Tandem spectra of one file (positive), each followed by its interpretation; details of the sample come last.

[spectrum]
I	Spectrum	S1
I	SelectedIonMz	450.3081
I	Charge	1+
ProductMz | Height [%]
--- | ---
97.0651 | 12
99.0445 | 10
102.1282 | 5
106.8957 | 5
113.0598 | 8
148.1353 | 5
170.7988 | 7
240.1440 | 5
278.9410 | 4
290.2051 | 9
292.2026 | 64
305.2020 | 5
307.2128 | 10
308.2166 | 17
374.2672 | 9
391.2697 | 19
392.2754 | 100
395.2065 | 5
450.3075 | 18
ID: By mass alone: 102.1282 C6H16N+, 99.0445 C5H7O2+, 97.0651 C6H9O+. RT = 6.4 min

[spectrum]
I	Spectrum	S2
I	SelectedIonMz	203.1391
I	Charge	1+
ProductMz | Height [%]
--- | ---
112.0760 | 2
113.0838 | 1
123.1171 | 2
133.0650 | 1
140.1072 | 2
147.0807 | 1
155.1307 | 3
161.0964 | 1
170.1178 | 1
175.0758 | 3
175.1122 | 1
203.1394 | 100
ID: Neutral losses: C3H9NO2 to 112.0760. Ion formula probably C9H19N2O3+. A better scan would help confirm this. RT = 6.5 min

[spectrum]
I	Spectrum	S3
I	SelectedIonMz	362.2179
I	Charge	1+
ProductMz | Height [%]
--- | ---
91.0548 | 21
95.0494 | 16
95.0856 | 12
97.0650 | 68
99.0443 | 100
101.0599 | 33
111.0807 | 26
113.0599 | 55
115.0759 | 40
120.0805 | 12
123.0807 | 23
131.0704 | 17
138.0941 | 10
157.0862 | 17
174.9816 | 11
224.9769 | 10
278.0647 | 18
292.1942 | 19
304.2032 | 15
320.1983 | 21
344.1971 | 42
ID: By mass alone: 123.0807 C8H11O+, 115.0759 C6H11O2+, 101.0599 C5H9O2+, 99.0443 C5H7O2+, 91.0548 C7H7+. Formula candidates: C17H32NO7+, score 0.32. RT = 6.8 min

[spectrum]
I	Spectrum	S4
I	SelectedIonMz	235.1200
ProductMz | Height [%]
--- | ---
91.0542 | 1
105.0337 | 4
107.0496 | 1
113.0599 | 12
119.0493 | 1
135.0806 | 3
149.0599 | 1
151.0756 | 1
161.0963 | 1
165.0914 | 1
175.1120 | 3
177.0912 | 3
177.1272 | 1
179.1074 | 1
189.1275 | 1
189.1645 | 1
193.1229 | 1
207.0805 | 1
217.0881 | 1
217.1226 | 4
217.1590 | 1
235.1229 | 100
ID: By mass alone: 91.0542 C7H7+. RT = 6.9 min

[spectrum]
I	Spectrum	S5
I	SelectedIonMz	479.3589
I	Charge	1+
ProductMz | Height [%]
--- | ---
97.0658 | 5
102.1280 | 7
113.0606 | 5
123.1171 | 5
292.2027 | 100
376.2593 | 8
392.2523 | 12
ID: By mass alone: 102.1280 C6H16N+. Formula candidates: C26H47N4O4+, score 0.13. RT = 7.0 min

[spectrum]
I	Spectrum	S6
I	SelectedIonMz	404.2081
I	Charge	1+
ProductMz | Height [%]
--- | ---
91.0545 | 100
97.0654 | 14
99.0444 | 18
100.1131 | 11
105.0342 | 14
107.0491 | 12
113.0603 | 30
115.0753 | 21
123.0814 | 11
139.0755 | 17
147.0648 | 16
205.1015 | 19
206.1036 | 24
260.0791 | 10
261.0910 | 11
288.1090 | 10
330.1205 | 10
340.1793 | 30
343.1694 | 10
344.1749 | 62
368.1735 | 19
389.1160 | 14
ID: By mass alone: 123.0814 C8H11O+, 113.0603 C6H9O2+, 99.0444 C5H7O2+, 97.0654 C6H9O+, 91.0545 C7H7+. RT = 7.2 min

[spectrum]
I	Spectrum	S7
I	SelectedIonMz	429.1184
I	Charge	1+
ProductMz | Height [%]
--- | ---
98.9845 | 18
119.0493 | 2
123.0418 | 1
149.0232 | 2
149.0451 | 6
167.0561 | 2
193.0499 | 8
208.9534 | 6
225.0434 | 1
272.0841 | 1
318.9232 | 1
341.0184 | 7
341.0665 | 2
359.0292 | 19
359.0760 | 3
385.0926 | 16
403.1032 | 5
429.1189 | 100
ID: C22H21O9+; most likely C22H20O9 as [M+H]+. No structure assigned. RT = 7.3 min

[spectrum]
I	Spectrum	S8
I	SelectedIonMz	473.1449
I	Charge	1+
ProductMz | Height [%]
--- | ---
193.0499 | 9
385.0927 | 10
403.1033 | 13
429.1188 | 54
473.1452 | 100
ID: Assigned ions: 429.1188 C22H21O9+, 403.1033 C20H19O9+, 385.0927 C20H17O8+, 193.0499 C10H9O4+. Tentatively O=C1OCCOCCOC(=O)c2cccc(c2)C(=O)OCCOCCOC(=O)c2cccc1c2 or a related isomer (C24H24O10, [M+H]+). Estimated probability 0.52. RT = 7.4 min.
Candidates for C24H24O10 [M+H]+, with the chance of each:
- 0.30 O=C1OCCOCCOC(=O)c2ccc(cc2)C(=O)OCCOCCOC(=O)c2ccc1cc2
- 0.26 O=C1OCCOCCOC(=O)c2cccc(c2)C(=O)OCCOCCOC(=O)c2cccc1c2
- 0.05 O=C1OCCOCCOC(=O)c2ccccc2C(=O)OCCOCCOC(=O)c2ccccc21
- 0.39 none of these

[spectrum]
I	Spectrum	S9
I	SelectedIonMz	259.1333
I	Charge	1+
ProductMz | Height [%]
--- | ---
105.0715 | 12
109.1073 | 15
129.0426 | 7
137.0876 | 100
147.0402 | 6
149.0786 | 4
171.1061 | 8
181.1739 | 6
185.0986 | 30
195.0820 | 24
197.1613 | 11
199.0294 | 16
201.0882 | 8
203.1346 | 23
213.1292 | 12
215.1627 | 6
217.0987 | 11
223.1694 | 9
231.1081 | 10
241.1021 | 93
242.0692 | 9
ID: Neutral losses: CH2O2 to 213.1292. Ion formula C16H19O3+; adduct and structure open. A better scan would help confirm this. Some main peaks are unassigned, so the spectrum may be mixed. RT = 7.4 min

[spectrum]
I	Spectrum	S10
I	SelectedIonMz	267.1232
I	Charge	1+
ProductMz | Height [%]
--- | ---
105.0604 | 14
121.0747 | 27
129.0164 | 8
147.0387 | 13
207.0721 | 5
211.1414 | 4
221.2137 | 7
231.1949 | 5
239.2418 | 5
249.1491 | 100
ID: Ion formula probably C14H19O5+. A better scan would help confirm this. Some main peaks are unassigned, so the spectrum may be mixed. RT = 7.6 min

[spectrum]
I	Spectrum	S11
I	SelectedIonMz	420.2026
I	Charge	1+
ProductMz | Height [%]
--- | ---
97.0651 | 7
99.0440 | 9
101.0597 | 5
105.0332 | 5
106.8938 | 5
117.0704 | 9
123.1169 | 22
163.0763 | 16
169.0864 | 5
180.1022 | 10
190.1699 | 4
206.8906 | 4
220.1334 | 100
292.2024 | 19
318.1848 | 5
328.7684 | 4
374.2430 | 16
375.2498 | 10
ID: Formula candidates: C22H30NO7+, score 0.58. Under C22H30NO7+: assigned ions: 220.1334 C13H18NO2+, 180.1022 C10H14NO2+, 163.0763 C10H11O2+, 123.1169 C9H15+. RT = 7.7 min

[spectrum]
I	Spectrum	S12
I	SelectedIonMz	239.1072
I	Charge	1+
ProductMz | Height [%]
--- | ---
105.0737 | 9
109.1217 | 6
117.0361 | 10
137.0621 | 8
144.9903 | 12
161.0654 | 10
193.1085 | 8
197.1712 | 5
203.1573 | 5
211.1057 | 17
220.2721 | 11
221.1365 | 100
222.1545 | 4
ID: Ion formula C16H15O2+; adduct and structure open. A better scan would help confirm this. Some main peaks are unassigned, so the spectrum may be mixed. RT = 7.9 min

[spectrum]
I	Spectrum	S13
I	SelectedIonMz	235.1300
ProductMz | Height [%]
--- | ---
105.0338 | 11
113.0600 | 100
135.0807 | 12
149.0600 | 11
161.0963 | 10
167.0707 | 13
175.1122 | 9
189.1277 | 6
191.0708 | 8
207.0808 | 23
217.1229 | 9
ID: By mass alone: 113.0600 C6H9O2+. Formula candidates: C9H19N2O5+, score 0.13. RT = 8.0 min

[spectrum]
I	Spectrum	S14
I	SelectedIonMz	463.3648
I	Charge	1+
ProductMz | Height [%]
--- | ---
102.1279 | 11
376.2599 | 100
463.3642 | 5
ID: By mass alone: 102.1279 C6H16N+. Formula candidates: C26H47N4O3+, score 0.21. RT = 8.1 min

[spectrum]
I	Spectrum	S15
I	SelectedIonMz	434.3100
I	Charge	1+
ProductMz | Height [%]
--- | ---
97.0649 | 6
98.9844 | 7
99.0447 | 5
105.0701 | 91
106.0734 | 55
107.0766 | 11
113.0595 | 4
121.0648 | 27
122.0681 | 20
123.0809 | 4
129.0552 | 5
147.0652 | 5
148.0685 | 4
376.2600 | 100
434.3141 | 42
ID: By mass alone: 105.0701 C8H9+, 99.0447 C5H7O2+. RT = 8.1 min

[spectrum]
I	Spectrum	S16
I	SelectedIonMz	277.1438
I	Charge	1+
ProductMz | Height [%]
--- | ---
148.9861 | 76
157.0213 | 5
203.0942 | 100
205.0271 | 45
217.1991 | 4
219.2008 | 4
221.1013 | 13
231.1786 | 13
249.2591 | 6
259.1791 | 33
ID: Ion formula C16H21O4+; adduct and structure open. A better scan would help confirm this. Some main peaks are unassigned, so the spectrum may be mixed. RT = 8.2 min

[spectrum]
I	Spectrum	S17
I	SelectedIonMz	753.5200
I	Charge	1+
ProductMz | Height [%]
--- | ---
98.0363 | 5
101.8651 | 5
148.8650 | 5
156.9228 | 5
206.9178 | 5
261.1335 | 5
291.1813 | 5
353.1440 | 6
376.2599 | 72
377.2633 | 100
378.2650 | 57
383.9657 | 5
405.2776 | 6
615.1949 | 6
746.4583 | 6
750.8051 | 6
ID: Possibly a dimer of the ion at 377.2633. Formula candidates: C41H74N2O8P+, score 0.10. RT = 8.5 min

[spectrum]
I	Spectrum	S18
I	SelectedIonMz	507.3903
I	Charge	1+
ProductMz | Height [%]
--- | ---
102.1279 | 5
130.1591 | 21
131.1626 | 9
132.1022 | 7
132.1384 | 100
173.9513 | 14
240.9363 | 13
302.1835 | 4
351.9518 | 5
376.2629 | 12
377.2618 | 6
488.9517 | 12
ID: By mass alone: 132.1384 C7H18NO+, 132.1022 C6H14NO2+, 130.1591 C8H20N+, 102.1279 C6H16N+. RT = 8.5 min

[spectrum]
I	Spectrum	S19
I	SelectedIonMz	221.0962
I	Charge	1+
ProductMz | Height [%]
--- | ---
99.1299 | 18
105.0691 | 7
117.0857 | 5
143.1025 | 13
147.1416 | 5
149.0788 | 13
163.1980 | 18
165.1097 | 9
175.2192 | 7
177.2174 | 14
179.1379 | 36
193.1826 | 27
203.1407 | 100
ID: Ion formula C16H13O+; adduct and structure open. A better scan would help confirm this. Some main peaks are unassigned, so the spectrum may be mixed. RT = 8.6 min

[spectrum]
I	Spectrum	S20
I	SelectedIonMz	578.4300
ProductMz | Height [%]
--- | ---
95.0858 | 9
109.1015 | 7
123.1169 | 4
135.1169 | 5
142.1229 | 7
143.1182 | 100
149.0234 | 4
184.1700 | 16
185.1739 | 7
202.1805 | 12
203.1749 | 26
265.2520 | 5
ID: By mass alone: 109.1015 C8H13+, 95.0858 C7H11+. RT = 8.8 min

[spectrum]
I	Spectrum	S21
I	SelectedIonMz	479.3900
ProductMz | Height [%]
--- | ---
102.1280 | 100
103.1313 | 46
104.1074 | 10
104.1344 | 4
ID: By mass alone: 104.1074 C5H14NO+, 102.1280 C6H16N+. RT = 9.2 min

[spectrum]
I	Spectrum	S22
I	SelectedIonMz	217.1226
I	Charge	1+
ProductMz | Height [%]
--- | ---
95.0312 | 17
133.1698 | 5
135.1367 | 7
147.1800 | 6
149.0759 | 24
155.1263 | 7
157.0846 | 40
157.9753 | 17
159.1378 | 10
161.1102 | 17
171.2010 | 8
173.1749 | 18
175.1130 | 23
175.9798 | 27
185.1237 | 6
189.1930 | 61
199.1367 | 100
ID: Neutral losses: C2H2O to 175.1130. Ion formula C14H17O2+; adduct and structure open. A better scan would help confirm this. Some main peaks are unassigned, so the spectrum may be mixed. RT = 9.4 min

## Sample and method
Source: Homo sapiens
Instrument: LTQ Orbitrap Velos
Preparation in this study: MPLEx chloroform/methanol extraction of cells; lipid (organic) phase dried and analysed by reversed-phase LC-MS/MS on LTQ Orbitrap Velos, positive mode, HSS T3 column.
Material: primary human airway epithelial cells
Method: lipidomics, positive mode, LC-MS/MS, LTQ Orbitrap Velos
Time: 48 h
Extract: MPLEx chloroform/methanol, lipid phase
Treatment: icMERS-CoV infection
Title: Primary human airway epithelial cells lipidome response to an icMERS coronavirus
